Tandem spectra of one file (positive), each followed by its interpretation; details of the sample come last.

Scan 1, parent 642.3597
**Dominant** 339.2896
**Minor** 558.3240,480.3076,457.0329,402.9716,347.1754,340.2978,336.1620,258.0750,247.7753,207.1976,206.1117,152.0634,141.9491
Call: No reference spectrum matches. Formula: undetermined. Losses from the precursor: C6H10O5 to 480.3076. Observed at 6.6 min.

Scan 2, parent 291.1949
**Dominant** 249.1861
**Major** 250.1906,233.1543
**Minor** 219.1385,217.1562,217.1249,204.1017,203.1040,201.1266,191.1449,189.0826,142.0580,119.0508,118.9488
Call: Best ion formula, uncertain: C18H27O3+. Observed at 6.7 min.

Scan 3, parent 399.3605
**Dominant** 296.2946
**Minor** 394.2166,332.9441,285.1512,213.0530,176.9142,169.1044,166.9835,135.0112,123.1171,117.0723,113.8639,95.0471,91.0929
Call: Ion formula C23H47N2O3+; adduct and structure open. A better scan would help confirm this. Much of the strong signal is not assigned to this ion. Observed at 6.7 min.

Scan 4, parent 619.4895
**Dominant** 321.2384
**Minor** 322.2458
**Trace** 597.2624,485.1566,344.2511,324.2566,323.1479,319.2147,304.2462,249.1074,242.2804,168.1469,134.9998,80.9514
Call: Best ion formula, uncertain: C36H68NaO6+. A better scan would help confirm this. Confidence 0.80. Observed at 7.2 min.
Fragment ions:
- 249.1074 C12H18NaO4+
- 321.2384 C18H34NaO3+

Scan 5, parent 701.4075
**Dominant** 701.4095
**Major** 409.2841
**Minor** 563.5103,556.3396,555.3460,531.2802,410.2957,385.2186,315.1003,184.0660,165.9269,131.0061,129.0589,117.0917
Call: Best ion formula, uncertain: C34H62NaO13+. A better scan would help confirm this. Observed at 7.6 min.

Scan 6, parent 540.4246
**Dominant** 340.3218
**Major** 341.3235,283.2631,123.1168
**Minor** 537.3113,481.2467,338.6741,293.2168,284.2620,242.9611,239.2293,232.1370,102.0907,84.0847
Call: Best ion formula, uncertain: C31H58NO6+. Confidence 0.84. Observed at 7.8 min.
Fragment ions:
- 102.0907 C5H12NO+
- 123.1168 C9H15+
- 283.2631 C18H35O2+
- 340.3218 C21H42NO2+

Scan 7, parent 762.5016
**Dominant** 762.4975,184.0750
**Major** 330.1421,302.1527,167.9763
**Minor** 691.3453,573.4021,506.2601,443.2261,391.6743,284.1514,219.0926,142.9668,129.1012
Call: Best ion formula, uncertain: C41H74NNaO8P+. This ion alone may not settle the call. Confidence 0.64. Observed at 8.0 min.
Fragment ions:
- 184.0750 C12H10NO+
- 506.2601 C25H42NNaO6P+
- 762.4975 C41H74NNaO8P+ (precursor)

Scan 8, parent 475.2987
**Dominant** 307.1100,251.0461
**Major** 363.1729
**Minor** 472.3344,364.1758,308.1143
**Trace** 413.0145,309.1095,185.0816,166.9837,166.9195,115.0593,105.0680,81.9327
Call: Tentatively bis(2,4-ditert-butylphenyl) hydrogen phosphate, CC(C)(C)c1ccc(OP(=O)(O)Oc2ccc(C(C)(C)C)cc2C(C)(C)C)c(C(C)(C)C)c1 (C28H43O4P, [M+H]+). Confidence 0.64. Observed at 8.3 min.
Fragment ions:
- 251.0461 C12H12O4P+
- 307.1100 C16H20O4P+
- 363.1729 C20H28O4P+
Possible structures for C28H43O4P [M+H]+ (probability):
- bis(2,4-ditert-butylphenyl) hydrogen phosphate, CC(C)(C)c1ccc(OP(=O)(O)Oc2ccc(C(C)(C)C)cc2C(C)(C)C)c(C(C)(C)C)c1 (64%)
- none of these (36%)

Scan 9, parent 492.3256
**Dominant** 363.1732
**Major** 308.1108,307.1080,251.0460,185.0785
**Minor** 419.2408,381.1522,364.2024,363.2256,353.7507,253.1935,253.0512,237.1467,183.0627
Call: Best ion formula, uncertain: C28H47NO4P+. This ion alone may not settle the call. Observed at 8.4 min.

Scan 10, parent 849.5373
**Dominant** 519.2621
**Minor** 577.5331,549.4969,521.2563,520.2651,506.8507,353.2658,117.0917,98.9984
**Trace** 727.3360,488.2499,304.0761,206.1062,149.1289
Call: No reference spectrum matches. Formula: undetermined. Fragments with one fitting formula: 117.0917 C6H13O2+. Observed at 8.4 min.

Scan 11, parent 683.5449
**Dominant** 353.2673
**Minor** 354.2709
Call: Ion formula C38H76NaO8+; adduct and structure open. A better scan would help confirm this. Confidence 0.96. Observed at 8.4 min.

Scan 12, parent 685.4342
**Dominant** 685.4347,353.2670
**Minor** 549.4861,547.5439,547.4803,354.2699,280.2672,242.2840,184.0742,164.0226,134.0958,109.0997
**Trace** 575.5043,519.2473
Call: Best ion formula, uncertain: C42H63NaO4P+. This ion alone may not settle the call. Observed at 8.5 min.

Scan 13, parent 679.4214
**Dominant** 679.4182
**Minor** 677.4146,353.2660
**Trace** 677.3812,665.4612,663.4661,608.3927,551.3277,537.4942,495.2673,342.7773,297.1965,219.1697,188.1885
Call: Best ion formula, uncertain: C39H60NaO8+. This ion alone may not settle the call. Observed at 8.5 min.

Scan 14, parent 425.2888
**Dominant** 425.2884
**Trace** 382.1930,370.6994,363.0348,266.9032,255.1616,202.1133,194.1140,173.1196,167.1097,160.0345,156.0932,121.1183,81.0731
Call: Best ion formula, uncertain: C22H42NaO6+. A better scan would help confirm this. Observed at 8.6 min.

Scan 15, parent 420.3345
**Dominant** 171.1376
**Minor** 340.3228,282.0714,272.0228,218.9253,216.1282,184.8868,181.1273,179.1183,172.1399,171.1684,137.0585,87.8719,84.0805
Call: Tentatively Triethylene glycol bis(2-ethylhexanoate), CCCCC(CC)C(=O)OCCOCCOCCOC(=O)C(CC)CCCC or a related isomer (C22H42O6, [M+NH4]+). A better scan would help confirm this. Confidence 0.52. Observed at 8.6 min.
Fragment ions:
- 137.0585 C8H9O2+
- 171.1376 C10H19O2+
- 340.3228 C21H42NO2+

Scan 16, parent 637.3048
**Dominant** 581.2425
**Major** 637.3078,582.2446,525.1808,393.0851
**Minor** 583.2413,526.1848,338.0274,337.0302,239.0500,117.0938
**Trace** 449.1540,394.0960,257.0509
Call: Best ion formula, uncertain: C23H46N6NaO13+. A better scan would help confirm this. Observed at 8.7 min.

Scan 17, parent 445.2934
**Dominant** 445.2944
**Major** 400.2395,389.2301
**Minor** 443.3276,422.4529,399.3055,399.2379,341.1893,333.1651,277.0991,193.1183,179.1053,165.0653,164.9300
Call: Best ion formula, uncertain: C25H42NaO5+. This ion alone may not settle the call. Observed at 9.0 min.

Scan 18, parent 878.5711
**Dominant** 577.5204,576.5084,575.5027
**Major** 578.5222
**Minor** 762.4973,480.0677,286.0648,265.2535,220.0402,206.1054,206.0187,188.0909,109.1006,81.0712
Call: Best ion formula, uncertain: C45H85NO13P+. Confidence 0.53. Observed at 9.3 min.
Fragment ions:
- 109.1006 C8H13+
- 188.0909 C8H14NO4+
- 265.2535 C18H33O+
- 575.5027 C37H67O4+
- 576.5084 C33H71NO4P+
- 577.5204 C37H69O4+

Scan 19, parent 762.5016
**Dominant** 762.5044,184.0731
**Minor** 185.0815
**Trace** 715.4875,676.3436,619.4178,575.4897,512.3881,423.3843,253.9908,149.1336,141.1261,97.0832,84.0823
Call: C43H73NO8P+; most likely C43H72NO8P as [M+H]+. No structure assigned. A better scan would help confirm this. Confidence 0.70. Observed at 9.3 min.
Fragment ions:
- 141.1261 C9H17O+
- 184.0731 C5H15NO4P+
- 185.0815 C9H13O4+
- 512.3881 C29H55NO4P+
- 762.5044 C43H73NO8P+ (precursor)

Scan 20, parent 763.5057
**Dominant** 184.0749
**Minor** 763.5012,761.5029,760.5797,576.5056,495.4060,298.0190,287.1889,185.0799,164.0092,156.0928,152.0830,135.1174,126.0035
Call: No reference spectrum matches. Formula: undetermined. Fragments with one fitting formula: 135.1174 C10H15+. Observed at 9.4 min.

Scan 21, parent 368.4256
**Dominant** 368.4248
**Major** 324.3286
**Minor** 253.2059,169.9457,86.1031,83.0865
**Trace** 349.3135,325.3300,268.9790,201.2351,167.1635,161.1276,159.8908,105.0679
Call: Best ion formula, uncertain: C25H54N+. A better scan would help confirm this. Observed at 9.5 min.

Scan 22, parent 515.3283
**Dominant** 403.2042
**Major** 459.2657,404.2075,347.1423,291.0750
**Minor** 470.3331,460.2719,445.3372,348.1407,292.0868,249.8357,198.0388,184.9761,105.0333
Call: Best ion formula, uncertain: C31H48O4P+. Observed at 9.6 min.

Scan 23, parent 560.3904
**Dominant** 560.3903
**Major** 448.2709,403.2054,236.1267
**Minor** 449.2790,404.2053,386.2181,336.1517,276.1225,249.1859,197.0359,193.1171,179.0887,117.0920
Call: Best ion formula, uncertain: C31H55NNaO6+. A better scan would help confirm this. Observed at 9.6 min.

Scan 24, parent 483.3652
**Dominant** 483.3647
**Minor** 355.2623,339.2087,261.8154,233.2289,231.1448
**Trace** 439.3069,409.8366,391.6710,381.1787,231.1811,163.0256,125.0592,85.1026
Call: Best ion formula, uncertain: C26H52NaO6+. This ion alone may not settle the call. Observed at 9.7 min.

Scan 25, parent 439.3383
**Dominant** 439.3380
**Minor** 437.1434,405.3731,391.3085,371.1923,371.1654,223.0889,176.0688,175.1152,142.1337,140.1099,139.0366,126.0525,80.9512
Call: Best ion formula, uncertain: C24H48NaO5+. This ion alone may not settle the call. Observed at 9.7 min.

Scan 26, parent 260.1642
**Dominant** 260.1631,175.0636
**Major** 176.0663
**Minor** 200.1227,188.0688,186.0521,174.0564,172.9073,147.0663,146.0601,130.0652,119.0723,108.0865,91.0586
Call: Tentatively 2-heptyl-3-hydroxy-4(1H)-Quinolone, CCCCCCCc1nc2ccccc2c(O)c1O or a related isomer (C16H21NO2, [M+H]+). Confidence 0.58. Observed at 9.7 min.
Fragment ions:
- 130.0652 C9H8N+
- 146.0601 C9H8NO+
- 188.0688 C11H10NO2+
- 260.1631 C16H22NO2+ (precursor)
Possible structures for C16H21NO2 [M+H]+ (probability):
- 2-heptyl-3-hydroxy-4(1H)-Quinolone, CCCCCCCc1nc2ccccc2c(O)c1O (43%)
- none of these (57%)

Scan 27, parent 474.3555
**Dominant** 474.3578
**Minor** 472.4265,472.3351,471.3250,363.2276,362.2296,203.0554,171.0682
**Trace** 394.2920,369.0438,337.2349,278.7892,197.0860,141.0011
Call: Best ion formula, uncertain: C29H48NO4+. A better scan would help confirm this. Observed at 9.8 min.

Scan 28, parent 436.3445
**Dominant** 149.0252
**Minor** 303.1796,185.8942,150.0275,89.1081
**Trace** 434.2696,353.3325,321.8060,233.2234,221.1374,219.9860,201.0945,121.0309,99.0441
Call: Best ion formula, uncertain: C26H46NO4+. A better scan would help confirm this. Observed at 9.8 min.

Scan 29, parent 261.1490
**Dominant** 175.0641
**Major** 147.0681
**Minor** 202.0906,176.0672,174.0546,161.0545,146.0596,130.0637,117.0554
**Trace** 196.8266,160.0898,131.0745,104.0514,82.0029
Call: Best ion formula, uncertain: C16H21O3+. A better scan would help confirm this. Much of the strong signal is not assigned to this ion. Observed at 9.8 min.

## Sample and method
Species named by the depositors: Homo sapiens
MS platform: maXis
Preparation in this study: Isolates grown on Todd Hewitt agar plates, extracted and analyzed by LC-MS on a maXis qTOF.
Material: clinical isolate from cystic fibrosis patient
Medium: Todd Hewitt agar
Title: CF Strains Todd Hewitt Agar
MassIVE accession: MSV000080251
